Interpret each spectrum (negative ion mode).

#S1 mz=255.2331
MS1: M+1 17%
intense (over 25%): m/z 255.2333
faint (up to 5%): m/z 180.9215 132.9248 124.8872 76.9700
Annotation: Composition C16H31O2-; not identified further. Observed at 0.1 min. CE 77.

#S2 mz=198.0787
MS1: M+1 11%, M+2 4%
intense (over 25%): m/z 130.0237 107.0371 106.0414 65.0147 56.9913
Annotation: Likely formula C10H9N5 ([M-H]-, ion C10H8N5-). Confidence 0.76. Observed at 0.1 min. CE 77.
Annotated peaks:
  65.0147: C3HN2-
  106.0414: C5H4N3-
  107.0371: C4H3N4-
Candidates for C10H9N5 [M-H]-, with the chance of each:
  0.14 4-(1H-pyrrol-2-yl)-1H-imidazo[4,5-c]pyridin-2-amine, Nc1nc2c(-c3ccc[nH]3)nccc2[nH]1
  0.04 5-amino-1-benzyltriazole-4-carbonitrile, N#Cc1nnn(Cc2ccccc2)c1N
  0.82 not listed

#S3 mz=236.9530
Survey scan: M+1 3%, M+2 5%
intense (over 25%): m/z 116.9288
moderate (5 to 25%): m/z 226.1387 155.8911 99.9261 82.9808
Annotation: Likely inorganic or metal-containing ion. Confidence 0.65. Observed at 0.1 min. CE 77.

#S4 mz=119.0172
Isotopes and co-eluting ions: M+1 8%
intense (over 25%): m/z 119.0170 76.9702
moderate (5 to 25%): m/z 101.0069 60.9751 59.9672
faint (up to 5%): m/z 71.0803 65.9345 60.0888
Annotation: Ion formula probably C4H7O2S-. Class: Sulfonyls. Confidence 0.51. Observed at 0.1 min. CE 77.
Annotated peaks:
  60.9751: CHOS-
  76.9702: CHO2S-
  101.0069: C4H5OS-
  119.0170: C4H7O2S- precursor

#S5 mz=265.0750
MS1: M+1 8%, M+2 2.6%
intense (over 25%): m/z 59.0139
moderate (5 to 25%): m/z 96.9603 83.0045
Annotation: Ion formula probably C10H17O6S-. This scan alone may not settle the call. Confidence 0.87. Observed at 0.1 min. CE 77.
Annotated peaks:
  59.0139: C2H3O2-
  96.9603: HO4S-

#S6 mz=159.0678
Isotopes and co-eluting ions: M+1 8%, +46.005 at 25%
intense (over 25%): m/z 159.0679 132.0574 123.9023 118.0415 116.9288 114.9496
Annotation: Ion formula probably C8H7N4-. Observed at 0.1 min. CE 77.

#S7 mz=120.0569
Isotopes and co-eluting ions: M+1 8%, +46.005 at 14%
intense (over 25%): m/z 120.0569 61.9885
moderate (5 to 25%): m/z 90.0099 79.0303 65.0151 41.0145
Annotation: Composition C6H6N3-; not identified further. Confidence 0.97. Observed at 0.1 min. CE 77.
Annotated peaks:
  65.0151: C3HN2-
  79.0303: C4H3N2-
  90.0099: C4N3-
  120.0569: C6H6N3- precursor

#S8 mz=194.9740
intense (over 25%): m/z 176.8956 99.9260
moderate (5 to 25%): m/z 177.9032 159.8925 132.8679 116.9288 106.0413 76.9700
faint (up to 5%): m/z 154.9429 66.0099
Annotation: Likely inorganic or metal-containing ion. Confidence 0.80. The spectrum may be mixed. Observed at 0.1 min. CE 77.

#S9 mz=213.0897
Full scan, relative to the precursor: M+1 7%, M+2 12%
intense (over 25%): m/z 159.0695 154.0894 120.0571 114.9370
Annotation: Ion formula probably C10H9N6-. This scan alone may not settle the call. Some main peaks are unassigned, so the spectrum may be mixed. Observed at 0.1 min. CE 77.

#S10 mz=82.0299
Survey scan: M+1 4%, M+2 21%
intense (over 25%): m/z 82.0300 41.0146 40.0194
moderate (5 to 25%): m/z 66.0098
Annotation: Composition C4H4NO-; not identified further. May be an in-source fragment. Observed at 0.1 min. CE 77.

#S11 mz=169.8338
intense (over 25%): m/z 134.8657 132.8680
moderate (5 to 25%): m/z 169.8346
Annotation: Likely inorganic or metal-containing ion. This scan alone may not settle the call. Confidence 0.78. Observed at 0.1 min. CE 77.

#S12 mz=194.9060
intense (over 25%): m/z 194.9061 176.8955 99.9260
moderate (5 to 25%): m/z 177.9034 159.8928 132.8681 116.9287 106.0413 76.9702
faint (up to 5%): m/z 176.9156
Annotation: Likely inorganic or metal-containing ion. Confidence 0.80. Observed at 0.1 min. CE 77.

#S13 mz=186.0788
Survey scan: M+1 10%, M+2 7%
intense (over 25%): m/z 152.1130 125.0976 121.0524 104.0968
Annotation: Ion formula probably C9H8N5-. Observed at 0.1 min. CE 77.

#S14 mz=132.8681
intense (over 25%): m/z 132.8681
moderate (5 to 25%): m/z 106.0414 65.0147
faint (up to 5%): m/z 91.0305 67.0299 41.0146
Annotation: No confident match or formula. Observed at 0.1 min. CE 77.

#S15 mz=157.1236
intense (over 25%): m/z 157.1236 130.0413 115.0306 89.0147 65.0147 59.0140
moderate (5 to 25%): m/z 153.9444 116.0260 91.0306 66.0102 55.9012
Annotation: Likely formula C9H18O2 ([M-H]-, ion C9H17O2-). Some main peaks are unassigned, so the spectrum may be mixed. The spectrum may be mixed. Observed at 0.1 min. CE 77.

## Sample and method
Instrument: Thermo Orbitrap Exploris 240
Run type: pooled QC
Run details: material: Bacterial cells
Data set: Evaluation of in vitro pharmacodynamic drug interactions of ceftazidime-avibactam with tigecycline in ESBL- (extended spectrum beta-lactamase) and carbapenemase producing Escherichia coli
